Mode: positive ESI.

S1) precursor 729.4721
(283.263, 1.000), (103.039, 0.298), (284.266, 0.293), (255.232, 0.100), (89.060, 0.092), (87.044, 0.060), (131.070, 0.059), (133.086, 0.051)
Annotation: Ion formula probably C37H70NaO12+. Another ion of the same compound would help confirm this. Observed at 7.8 min.
Assigned peaks: 87.044 C4H7O2+; 89.060 C4H9O2+; 103.039 C4H7O3+; 131.070 C6H11O3+; 255.232 C16H31O2+; 283.263 C18H35O2+

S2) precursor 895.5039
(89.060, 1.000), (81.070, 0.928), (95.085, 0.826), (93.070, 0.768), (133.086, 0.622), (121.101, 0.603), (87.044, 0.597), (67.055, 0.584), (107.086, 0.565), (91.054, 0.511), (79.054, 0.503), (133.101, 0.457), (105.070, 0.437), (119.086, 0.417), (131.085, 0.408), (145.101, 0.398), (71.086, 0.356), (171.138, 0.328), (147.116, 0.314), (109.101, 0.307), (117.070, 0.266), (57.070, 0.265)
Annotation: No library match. Formula: undetermined. By mass alone: 171.138 C10H19O2+, 147.116 C11H15+, 145.101 C11H13+, 131.085 C10H11+, 121.101 C9H13+, 119.086 C9H11+, 117.070 C9H9+, 109.101 C8H13+, 107.086 C8H11+, 105.070 C8H9+, 95.085 C7H11+, 93.070 C7H9+, 91.054 C7H7+, 89.060 C4H9O2+, 87.044 C4H7O2+, 81.070 C6H9+, 79.054 C6H7+, 71.086 C5H11+, 67.055 C5H7+, 57.070 C4H9+. Observed at 7.9 min.

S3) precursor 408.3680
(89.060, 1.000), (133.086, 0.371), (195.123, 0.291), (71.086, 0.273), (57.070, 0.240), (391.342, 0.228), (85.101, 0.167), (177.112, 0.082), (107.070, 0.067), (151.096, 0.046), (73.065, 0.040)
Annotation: [M+NH4]+ of C22H46O5; a weak lead is 2-[2-[2-(2-tetradecoxyethoxy)ethoxy]ethoxy]ethanol, CCCCCCCCCCCCCCOCCOCCOCCOCCO or something close to it. Likely class: Organooxygen compounds. Observed at 7.7 min.
Candidates for C22H46O5 [M+NH4]+, with the chance of each: 2-[2-[2-(2-tetradecoxyethoxy)ethoxy]ethoxy]ethanol, CCCCCCCCCCCCCCOCCOCCOCCOCCO (0.69); other (0.31)
Assigned peaks: 57.070 C4H9+; 71.086 C5H11+; 73.065 C4H9O+; 85.101 C6H13+; 107.070 C4H11O3+; 151.096 C6H15O4+; 195.123 C8H19O5+; 391.342 C22H47O5+ loss of NH3

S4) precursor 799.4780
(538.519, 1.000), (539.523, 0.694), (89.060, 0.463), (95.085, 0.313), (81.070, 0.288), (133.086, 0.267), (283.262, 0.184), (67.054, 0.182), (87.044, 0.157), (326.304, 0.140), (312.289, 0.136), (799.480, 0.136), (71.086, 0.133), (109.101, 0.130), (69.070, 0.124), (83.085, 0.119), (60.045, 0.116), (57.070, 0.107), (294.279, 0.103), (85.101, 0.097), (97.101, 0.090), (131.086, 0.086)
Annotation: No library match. Formula: undetermined. By mass alone: 131.086 C10H11+, 109.101 C8H13+, 97.101 C7H13+, 95.085 C7H11+, 89.060 C4H9O2+, 87.044 C4H7O2+, 85.101 C6H13+, 83.085 C6H11+, 81.070 C6H9+, 71.086 C5H11+, 69.070 C5H9+, 67.054 C5H7+, 60.045 C2H6NO+, 57.070 C4H9+. Observed at 7.9 min.

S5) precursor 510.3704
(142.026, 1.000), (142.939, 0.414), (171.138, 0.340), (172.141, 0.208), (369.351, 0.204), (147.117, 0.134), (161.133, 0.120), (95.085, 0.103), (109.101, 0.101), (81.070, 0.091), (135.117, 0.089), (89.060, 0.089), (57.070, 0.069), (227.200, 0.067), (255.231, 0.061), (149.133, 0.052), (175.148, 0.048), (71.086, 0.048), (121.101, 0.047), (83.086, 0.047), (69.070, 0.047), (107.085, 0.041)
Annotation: [M+H]+ of C29H52NO4P; probably CC(C)CCCC(C)C1CCC2C3CC=C4CC(OP(=O)(O)OCCN)CCC4(C)C3CCC12C or a near isomer. Observed at 7.7 min.
Candidates for C29H52NO4P [M+H]+, with the chance of each: CC(C)CCCC(C)C1CCC2C3CC=C4CC(OP(=O)(O)OCCN)CCC4(C)C3CCC12C (0.13); other (0.87)
Assigned peaks: 57.070 C4H9+; 69.070 C5H9+; 71.086 C5H11+; 81.070 C6H9+; 83.086 C6H11+; 95.085 C7H11+; 107.085 C8H11+; 109.101 C8H13+; 121.101 C9H13+; 135.117 C10H15+; 142.026 C2H9NO4P+; 147.117 C11H15+; 149.133 C11H17+; 161.133 C12H17+; 175.148 C13H19+; 369.351 C27H45+

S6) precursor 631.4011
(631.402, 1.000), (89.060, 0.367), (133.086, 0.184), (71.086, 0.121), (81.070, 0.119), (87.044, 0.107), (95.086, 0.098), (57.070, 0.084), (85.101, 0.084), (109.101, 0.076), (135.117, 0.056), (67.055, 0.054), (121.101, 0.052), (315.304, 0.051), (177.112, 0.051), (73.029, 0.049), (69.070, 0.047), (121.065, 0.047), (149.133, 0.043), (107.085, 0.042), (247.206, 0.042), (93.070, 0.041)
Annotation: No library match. Formula: undetermined. By mass alone: 149.133 C11H17+, 135.117 C10H15+, 121.101 C9H13+, 121.065 C8H9O+, 109.101 C8H13+, 107.085 C8H11+, 95.086 C7H11+, 93.070 C7H9+, 89.060 C4H9O2+, 87.044 C4H7O2+, 85.101 C6H13+, 81.070 C6H9+, 73.029 C3H5O2+, 71.086 C5H11+, 69.070 C5H9+, 67.055 C5H7+, 57.070 C4H9+. Observed at 7.8 min.

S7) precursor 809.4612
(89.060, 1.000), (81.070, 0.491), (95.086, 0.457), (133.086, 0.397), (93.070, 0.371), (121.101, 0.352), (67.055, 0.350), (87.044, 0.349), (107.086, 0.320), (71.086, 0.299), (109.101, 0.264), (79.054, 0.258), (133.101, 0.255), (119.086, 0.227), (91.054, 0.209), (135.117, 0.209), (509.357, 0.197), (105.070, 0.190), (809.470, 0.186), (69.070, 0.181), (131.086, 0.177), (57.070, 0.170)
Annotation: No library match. Formula: undetermined. By mass alone: 135.117 C10H15+, 131.086 C10H11+, 121.101 C9H13+, 119.086 C9H11+, 109.101 C8H13+, 107.086 C8H11+, 105.070 C8H9+, 95.086 C7H11+, 93.070 C7H9+, 91.054 C7H7+, 89.060 C4H9O2+, 87.044 C4H7O2+, 81.070 C6H9+, 79.054 C6H7+, 71.086 C5H11+, 69.070 C5H9+, 67.055 C5H7+, 57.070 C4H9+. Observed at 7.8 min.

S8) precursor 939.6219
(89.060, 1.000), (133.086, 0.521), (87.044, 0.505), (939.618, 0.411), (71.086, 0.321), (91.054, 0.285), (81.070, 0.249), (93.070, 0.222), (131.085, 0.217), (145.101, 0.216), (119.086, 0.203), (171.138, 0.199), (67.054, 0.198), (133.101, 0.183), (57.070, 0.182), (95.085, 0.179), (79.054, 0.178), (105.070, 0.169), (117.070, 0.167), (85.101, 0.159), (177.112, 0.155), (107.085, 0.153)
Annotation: [M+Na]+ of C46H92O17; a weak lead is CCCCCCCCCCCCCCCC(=O)OCCOCCOCCOCCOCCOCCOCCOCCOCCOCCOCCOCCOCCOCCOCCO or something close to it. Likely class: Fatty Acyls. Another ion of the same compound would help confirm this. Observed at 7.8 min.
Assigned peaks: 57.070 C4H9+; 67.054 C5H7+; 71.086 C5H11+; 79.054 C6H7+; 81.070 C6H9+; 85.101 C6H13+; 87.044 C4H7O2+; 89.060 C4H9O2+; 91.054 C7H7+; 93.070 C7H9+; 95.085 C7H11+; 105.070 C8H9+; 107.085 C8H11+; 117.070 C9H9+; 119.086 C9H11+; 131.085 C10H11+; 145.101 C11H13+; 171.138 C10H19O2+; 177.112 C8H17O4+; 939.618 C46H92NaO17+ precursor

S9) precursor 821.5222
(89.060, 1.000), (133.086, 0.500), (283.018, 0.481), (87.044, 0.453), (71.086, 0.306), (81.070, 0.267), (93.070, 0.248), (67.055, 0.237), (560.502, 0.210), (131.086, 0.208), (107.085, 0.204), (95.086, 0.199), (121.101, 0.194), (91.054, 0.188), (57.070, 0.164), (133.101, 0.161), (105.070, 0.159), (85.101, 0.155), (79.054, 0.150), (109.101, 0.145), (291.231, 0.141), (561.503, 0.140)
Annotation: Likely formula C40H78O15 ([M+Na]+, ion C40H78NaO15+). Another ion of the same compound would help confirm this. Observed at 7.8 min.
Assigned peaks: 57.070 C4H9+; 67.055 C5H7+; 71.086 C5H11+; 79.054 C6H7+; 81.070 C6H9+; 85.101 C6H13+; 87.044 C4H7O2+; 89.060 C4H9O2+; 91.054 C7H7+; 93.070 C7H9+; 95.086 C7H11+; 105.070 C8H9+; 107.085 C8H11+; 109.101 C8H13+; 121.101 C9H13+; 131.086 C10H11+; 291.231 C19H31O2+

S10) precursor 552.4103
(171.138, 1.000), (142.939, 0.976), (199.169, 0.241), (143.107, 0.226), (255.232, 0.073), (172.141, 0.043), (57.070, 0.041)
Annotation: Likely formula C28H54O9 ([M+NH4]+, ion C28H58NO9+). Observed at 7.7 min.
Candidates for C28H54O9 [M+NH4]+, with the chance of each: CCCCCCCCCC(=O)OCCOCCOCCOCCOCCOCCOC(=O)CCCCC (0.44); CCCCCCCC(=O)OCCOCCOCCOCCOCCOCCOC(=O)CCCCCCC (0.07); other (0.49)
Assigned peaks: 57.070 C4H9+; 143.107 C8H15O2+; 171.138 C10H19O2+; 199.169 C12H23O2+; 255.232 C16H31O2+

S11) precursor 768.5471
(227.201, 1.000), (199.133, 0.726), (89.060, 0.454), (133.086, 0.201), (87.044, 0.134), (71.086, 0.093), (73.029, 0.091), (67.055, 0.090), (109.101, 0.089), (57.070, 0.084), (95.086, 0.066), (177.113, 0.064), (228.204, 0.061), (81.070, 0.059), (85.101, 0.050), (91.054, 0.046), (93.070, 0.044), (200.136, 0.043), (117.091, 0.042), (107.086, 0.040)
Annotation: Likely formula C39H74O13 ([M+NH4]+, ion C39H78NO13+). Observed at 7.8 min.
Assigned peaks: 57.070 C4H9+; 67.055 C5H7+; 71.086 C5H11+; 73.029 C3H5O2+; 81.070 C6H9+; 85.101 C6H13+; 87.044 C4H7O2+; 89.060 C4H9O2+; 91.054 C7H7+; 93.070 C7H9+; 95.086 C7H11+; 107.086 C8H11+; 109.101 C8H13+; 117.091 C6H13O2+; 177.113 C8H17O4+; 199.133 C11H19O3+; 227.201 C14H27O2+

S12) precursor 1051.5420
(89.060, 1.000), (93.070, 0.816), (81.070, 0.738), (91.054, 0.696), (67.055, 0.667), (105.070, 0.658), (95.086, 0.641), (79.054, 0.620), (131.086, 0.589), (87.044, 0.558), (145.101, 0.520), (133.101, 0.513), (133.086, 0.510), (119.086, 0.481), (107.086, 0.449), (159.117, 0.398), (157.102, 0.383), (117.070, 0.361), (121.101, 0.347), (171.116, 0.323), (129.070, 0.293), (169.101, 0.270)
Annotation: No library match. Formula: undetermined. By mass alone: 171.116 C13H15+, 169.101 C13H13+, 159.117 C12H15+, 157.102 C12H13+, 145.101 C11H13+, 131.086 C10H11+, 129.070 C10H9+, 121.101 C9H13+, 119.086 C9H11+, 117.070 C9H9+, 107.086 C8H11+, 105.070 C8H9+, 95.086 C7H11+, 93.070 C7H9+, 91.054 C7H7+, 89.060 C4H9O2+, 87.044 C4H7O2+, 81.070 C6H9+, 79.054 C6H7+, 67.055 C5H7+. Observed at 7.6 min.

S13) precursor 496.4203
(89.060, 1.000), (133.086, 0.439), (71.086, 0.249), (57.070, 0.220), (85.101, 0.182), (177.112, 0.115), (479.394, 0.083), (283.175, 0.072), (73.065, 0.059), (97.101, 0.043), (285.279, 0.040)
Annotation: [M+NH4]+ of C26H54O7; a weak lead is 3,6,9,12,15,18-Hexaoxadotriacontan-1-ol, CCCCCCCCCCCCCCOCCOCCOCCOCCOCCOCCO or something close to it. Observed at 7.7 min.
Candidates for C26H54O7 [M+NH4]+, with the chance of each: 3,6,9,12,15,18-Hexaoxadotriacontan-1-ol, CCCCCCCCCCCCCCOCCOCCOCCOCCOCCOCCO (0.58); other (0.42)
Assigned peaks: 57.070 C4H9+; 71.086 C5H11+; 73.065 C4H9O+; 85.101 C6H13+; 97.101 C7H13+; 283.175 C12H27O7+; 479.394 C26H55O7+ loss of NH3

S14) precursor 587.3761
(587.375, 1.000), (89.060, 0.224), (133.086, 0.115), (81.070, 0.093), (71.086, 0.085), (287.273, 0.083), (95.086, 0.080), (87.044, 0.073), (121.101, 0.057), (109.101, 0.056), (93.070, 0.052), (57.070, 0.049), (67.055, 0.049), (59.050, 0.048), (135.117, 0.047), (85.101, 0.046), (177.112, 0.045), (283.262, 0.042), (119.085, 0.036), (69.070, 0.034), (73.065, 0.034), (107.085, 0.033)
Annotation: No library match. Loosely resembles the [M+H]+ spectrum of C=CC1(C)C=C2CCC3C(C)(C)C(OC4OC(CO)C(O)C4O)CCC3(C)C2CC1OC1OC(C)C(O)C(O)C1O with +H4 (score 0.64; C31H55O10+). Formula candidates: C31H55O10+ (100% of fragment height). By mass alone: 135.117 C10H15+, 121.101 C9H13+, 119.085 C9H11+, 109.101 C8H13+, 107.085 C8H11+, 95.086 C7H11+, 93.070 C7H9+, 89.060 C4H9O2+, 87.044 C4H7O2+, 85.101 C6H13+, 81.070 C6H9+, 73.065 C4H9O+, 71.086 C5H11+, 69.070 C5H9+, 67.055 C5H7+, 59.050 C3H7O+, 57.070 C4H9+. Observed at 7.8 min.

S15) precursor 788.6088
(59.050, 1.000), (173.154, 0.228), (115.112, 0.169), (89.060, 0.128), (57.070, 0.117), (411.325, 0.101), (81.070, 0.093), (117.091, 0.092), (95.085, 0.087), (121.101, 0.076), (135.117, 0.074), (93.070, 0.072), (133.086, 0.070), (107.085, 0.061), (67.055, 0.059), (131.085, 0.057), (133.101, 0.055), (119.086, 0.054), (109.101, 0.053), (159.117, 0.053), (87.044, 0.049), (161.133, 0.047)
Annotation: Likely formula C40H82O13 ([M+NH4]+, ion C40H86NO13+). Likely class: Organooxygen compounds. This scan alone may not settle the call. Observed at 7.6 min.
Candidates for C40H82O13 [M+NH4]+, with the chance of each: CCCCOCC(C)OCC(C)OCC(C)OCC(C)OCC(C)OCC(C)OCC(C)OCC(C)OCC(C)OCC(C)OCC(C)OCC(C)O (0.33); CCCCOC(C)COC(C)COC(C)COC(C)COC(C)COC(C)COC(C)COC(C)COC(C)COC(C)COC(C)COC(C)CO (0.21); other (0.46)
Assigned peaks: 57.070 C4H9+; 59.050 C3H7O+; 67.055 C5H7+; 81.070 C6H9+; 87.044 C4H7O2+; 89.060 C4H9O2+; 93.070 C7H9+; 95.085 C7H11+; 107.085 C8H11+; 109.101 C8H13+; 115.112 C7H15O+; 117.091 C6H13O2+; 119.086 C9H11+; 121.101 C9H13+; 131.085 C10H11+; 135.117 C10H15+; 159.117 C12H15+; 161.133 C12H17+; 173.154 C10H21O2+; 411.325 C28H43O2+

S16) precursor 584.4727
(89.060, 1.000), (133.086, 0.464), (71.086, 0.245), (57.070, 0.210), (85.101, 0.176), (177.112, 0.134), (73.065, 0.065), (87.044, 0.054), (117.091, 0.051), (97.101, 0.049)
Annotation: [M+NH4]+ of C30H62O9; a weak lead is CCCCCCCCCCCCCCOCCOCCOCCOCCOCCOCCOCCOCCO or something close to it. Observed at 7.6 min.
Candidates for C30H62O9 [M+NH4]+, with the chance of each: CCCCCCCCCCCCCCOCCOCCOCCOCCOCCOCCOCCOCCO (0.50); other (0.50)
Assigned peaks: 57.070 C4H9+; 71.086 C5H11+; 73.065 C4H9O+; 85.101 C6H13+; 87.044 C4H7O2+; 89.060 C4H9O2+; 97.101 C7H13+; 117.091 C6H13O2+; 177.112 C8H17O4+

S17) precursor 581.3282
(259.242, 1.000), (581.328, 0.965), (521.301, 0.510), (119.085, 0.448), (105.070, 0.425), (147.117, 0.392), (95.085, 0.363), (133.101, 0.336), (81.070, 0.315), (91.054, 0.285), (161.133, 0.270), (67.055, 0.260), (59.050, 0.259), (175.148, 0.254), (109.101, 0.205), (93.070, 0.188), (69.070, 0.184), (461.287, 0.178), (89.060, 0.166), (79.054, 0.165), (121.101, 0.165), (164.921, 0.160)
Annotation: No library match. Formula: undetermined. By mass alone: 161.133 C12H17+, 147.117 C11H15+, 121.101 C9H13+, 119.085 C9H11+, 109.101 C8H13+, 105.070 C8H9+, 95.085 C7H11+, 93.070 C7H9+, 91.054 C7H7+, 89.060 C4H9O2+, 81.070 C6H9+, 79.054 C6H7+, 69.070 C5H9+, 67.055 C5H7+, 59.050 C3H7O+. Observed at 7.6 min.

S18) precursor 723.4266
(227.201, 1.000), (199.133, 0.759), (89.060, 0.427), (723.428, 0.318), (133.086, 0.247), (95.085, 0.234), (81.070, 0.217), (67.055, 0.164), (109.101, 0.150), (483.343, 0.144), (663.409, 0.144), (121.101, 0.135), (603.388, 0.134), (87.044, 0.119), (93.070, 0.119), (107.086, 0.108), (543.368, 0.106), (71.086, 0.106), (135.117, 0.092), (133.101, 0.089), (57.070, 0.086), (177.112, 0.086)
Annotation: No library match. Formula candidates: C34H63N2O14+ (100% of fragment height); C32H68O15P+ (100% of fragment height). By mass alone: 135.117 C10H15+, 121.101 C9H13+, 109.101 C8H13+, 107.086 C8H11+, 95.085 C7H11+, 93.070 C7H9+, 89.060 C4H9O2+, 87.044 C4H7O2+, 81.070 C6H9+, 71.086 C5H11+, 67.055 C5H7+, 57.070 C4H9+. Observed at 7.8 min.

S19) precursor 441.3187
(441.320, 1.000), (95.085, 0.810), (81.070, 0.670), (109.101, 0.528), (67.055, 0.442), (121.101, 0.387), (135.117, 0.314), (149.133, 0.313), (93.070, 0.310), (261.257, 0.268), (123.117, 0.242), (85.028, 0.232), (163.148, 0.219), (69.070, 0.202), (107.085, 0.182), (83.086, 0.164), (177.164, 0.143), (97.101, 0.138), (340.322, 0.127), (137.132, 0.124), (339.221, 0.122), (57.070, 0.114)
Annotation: Ion formula probably C25H45O6+. Observed at 7.7 min.
Assigned peaks: 57.070 C4H9+; 67.055 C5H7+; 69.070 C5H9+; 81.070 C6H9+; 83.086 C6H11+; 85.028 C4H5O2+; 93.070 C7H9+; 95.085 C7H11+; 97.101 C7H13+; 107.085 C8H11+; 109.101 C8H13+; 121.101 C9H13+; 123.117 C9H15+; 135.117 C10H15+; 137.132 C10H17+; 149.133 C11H17+; 163.148 C12H19+; 177.164 C13H21+; 261.257 C19H33+; 441.320 C25H45O6+ precursor

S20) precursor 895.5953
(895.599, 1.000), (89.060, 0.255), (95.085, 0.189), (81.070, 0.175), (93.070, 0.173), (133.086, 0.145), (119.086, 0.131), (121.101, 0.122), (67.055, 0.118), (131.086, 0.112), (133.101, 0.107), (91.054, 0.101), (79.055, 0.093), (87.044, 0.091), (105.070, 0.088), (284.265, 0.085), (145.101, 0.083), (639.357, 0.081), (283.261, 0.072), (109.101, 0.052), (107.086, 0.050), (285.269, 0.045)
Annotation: [M+Na]+ of C44H88O16; a weak lead is CCCCCCCCCCCCCCCC(=O)OCCOCCOCCOCCOCCOCCOCCOCCOCCOCCOCCOCCOCCOCCO or something close to it. Another ion of the same compound would help confirm this. Observed at 7.8 min.
Assigned peaks: 67.055 C5H7+; 79.055 C6H7+; 81.070 C6H9+; 87.044 C4H7O2+; 89.060 C4H9O2+; 91.054 C7H7+; 93.070 C7H9+; 95.085 C7H11+; 105.070 C8H9+; 107.086 C8H11+; 109.101 C8H13+; 119.086 C9H11+; 121.101 C9H13+; 131.086 C10H11+; 145.101 C11H13+; 639.357 C28H56NaO14+; 895.599 C44H88NaO16+ precursor

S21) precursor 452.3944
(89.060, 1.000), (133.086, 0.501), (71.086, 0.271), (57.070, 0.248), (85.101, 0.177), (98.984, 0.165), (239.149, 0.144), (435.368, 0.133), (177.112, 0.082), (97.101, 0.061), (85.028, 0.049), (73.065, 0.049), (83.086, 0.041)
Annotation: [M+NH4]+ of C24H50O6; a weak lead is CCCCCCCCCCCCCCOCCOCCOCCOCCOCCO or something close to it. Likely class: Organooxygen compounds. Observed at 7.7 min.
Candidates for C24H50O6 [M+NH4]+, with the chance of each: CCCCCCCCCCCCCCOCCOCCOCCOCCOCCO (0.55); other (0.45)
Assigned peaks: 57.070 C4H9+; 71.086 C5H11+; 73.065 C4H9O+; 83.086 C6H11+; 85.028 C4H5O2+; 85.101 C6H13+; 97.101 C7H13+; 239.149 C10H23O6+; 435.368 C24H51O6+ loss of NH3

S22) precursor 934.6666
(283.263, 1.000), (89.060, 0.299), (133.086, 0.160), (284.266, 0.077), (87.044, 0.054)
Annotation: [M+NH4]+ of C46H92O17; probably CCCCCCCCCCCCCCCC(=O)OCCOCCOCCOCCOCCOCCOCCOCCOCCOCCOCCOCCOCCOCCOCCO or a near isomer. Likely class: Fatty Acyls. Observed at 7.8 min.
Candidates for C46H92O17 [M+NH4]+, with the chance of each: CCCCCCCCCCCCCCCC(=O)OCCOCCOCCOCCOCCOCCOCCOCCOCCOCCOCCOCCOCCOCCOCCO (0.71); other (0.29)
Assigned peaks: 87.044 C4H7O2+; 89.060 C4H9O2+; 283.263 C18H35O2+

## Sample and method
Organism: Homo sapiens
MS platform: Q Exactive
Study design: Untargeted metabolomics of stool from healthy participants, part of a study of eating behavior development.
This injection: extract: ethanol-water (9:1); method: C18 RP-UHPLC, Q Exactive, positive mode; material: stool; clinical group: healthy
Dataset: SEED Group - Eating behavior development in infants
Tags: Metabolomics
